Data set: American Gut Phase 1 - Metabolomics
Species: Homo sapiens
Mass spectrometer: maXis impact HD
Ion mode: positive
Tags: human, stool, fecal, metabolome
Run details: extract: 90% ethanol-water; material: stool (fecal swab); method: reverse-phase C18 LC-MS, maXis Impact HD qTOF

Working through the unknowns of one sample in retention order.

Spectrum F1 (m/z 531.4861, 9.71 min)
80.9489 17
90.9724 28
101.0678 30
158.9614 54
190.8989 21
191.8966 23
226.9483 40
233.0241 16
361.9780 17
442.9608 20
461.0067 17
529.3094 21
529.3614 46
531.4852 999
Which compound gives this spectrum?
Tentative composition C32H64N2NaO2+. This ion alone may not settle the call.

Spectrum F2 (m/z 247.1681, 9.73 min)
80.9461 87
103.9756 37
114.9780 40
124.0869 999 C6H10N3+
125.0893 47
136.0862 33
145.0665 33
148.0841 131
151.0880 34
158.0375 59
187.0941 26
189.1145 69
206.1432 36
231.1237 26
What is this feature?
Tentative composition C12H19N6+. This scan alone may not settle the call.

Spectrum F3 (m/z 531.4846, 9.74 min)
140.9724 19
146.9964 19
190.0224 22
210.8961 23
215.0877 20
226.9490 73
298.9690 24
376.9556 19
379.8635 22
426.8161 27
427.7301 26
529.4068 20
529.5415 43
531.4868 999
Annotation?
Tentative composition C32H64N2NaO2+. This ion alone may not settle the call.

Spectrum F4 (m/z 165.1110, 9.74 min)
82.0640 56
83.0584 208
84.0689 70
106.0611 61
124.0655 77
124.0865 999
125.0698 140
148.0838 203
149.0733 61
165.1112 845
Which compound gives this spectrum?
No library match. Candidate ion formulas, none certain: C6H14N4Na+ (score 0.21, explains 68%). Mass differences fit NH3 to 148.0838.

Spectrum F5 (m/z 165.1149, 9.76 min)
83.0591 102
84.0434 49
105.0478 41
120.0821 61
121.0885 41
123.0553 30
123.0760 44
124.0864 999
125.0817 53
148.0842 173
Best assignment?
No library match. No formula scored well. Low-mass fragments fit 125.0817 C5H9N4+, 124.0864 C6H10N3+.

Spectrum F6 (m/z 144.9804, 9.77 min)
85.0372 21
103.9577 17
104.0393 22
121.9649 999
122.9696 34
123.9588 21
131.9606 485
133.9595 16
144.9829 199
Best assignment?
Reads as inorganic or metal-containing ion.

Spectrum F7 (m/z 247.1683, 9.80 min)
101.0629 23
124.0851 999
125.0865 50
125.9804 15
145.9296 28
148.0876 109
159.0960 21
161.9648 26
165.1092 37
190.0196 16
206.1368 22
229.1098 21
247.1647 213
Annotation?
Tentative composition C12H19N6+. This scan alone may not settle the call. Much of the strong signal is not assigned to this ion.

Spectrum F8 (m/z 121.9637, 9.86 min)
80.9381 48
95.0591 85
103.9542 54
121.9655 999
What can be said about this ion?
Reads as inorganic or metal-containing ion.

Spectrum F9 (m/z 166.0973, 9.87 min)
83.0570 35
84.0412 80
84.0618 16
96.0775 28
123.0893 39
124.0477 17
124.0864 999 C6H10N3+ loss of C2H2O
125.0814 81
126.0626 23
147.0903 20
148.0909 23
150.0645 23
166.0967 913 C8H12N3O+ (precursor)
Which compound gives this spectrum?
Likely formula C8H11N3O ([M+H]+, ion C8H12N3O+). This scan alone may not settle the call.
Chance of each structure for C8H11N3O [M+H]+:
CC(=O)Nc1cnc(C)nc1C (in silico): 0.07
N-(2,5-dimethylpyrimidin-4-yl)acetamide, CC(=O)Nc1nc(C)ncc1C (in silico): 0.06
N-(4,6-dimethylpyrimidin-2-yl)acetamide, CC(=O)Nc1nc(C)cc(C)n1: 0.05
1-(4,6-dimethyl-1,3,5-triazin-2-yl)propan-2-one, CC(=O)Cc1nc(C)nc(C)n1: 0.05
something else: 0.77

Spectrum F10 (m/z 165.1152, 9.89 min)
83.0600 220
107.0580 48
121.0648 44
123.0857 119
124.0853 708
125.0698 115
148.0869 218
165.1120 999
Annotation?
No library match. No formula scored well. Low-mass fragments fit 121.0648 C8H9O+.

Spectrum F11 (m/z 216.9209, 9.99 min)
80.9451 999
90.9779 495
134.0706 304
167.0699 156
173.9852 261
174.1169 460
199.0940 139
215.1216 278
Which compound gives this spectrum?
Likely salt cluster ion: C2O2ClF3Na3+. This scan alone may not settle the call.

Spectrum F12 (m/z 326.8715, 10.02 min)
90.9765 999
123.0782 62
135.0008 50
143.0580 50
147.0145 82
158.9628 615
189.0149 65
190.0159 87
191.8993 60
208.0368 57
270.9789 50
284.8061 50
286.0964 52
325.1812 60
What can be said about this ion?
Reads as inorganic or metal-containing ion. This scan alone may not settle the call.

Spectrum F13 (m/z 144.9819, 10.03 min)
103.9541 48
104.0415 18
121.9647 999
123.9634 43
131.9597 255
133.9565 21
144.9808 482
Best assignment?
Reads as inorganic or metal-containing ion.

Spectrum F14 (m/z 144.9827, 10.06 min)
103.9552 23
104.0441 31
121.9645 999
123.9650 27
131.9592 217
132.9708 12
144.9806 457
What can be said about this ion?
Reads as inorganic or metal-containing ion.

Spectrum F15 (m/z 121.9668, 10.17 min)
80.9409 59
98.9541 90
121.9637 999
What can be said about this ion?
Reads as inorganic or metal-containing ion. This scan alone may not settle the call.
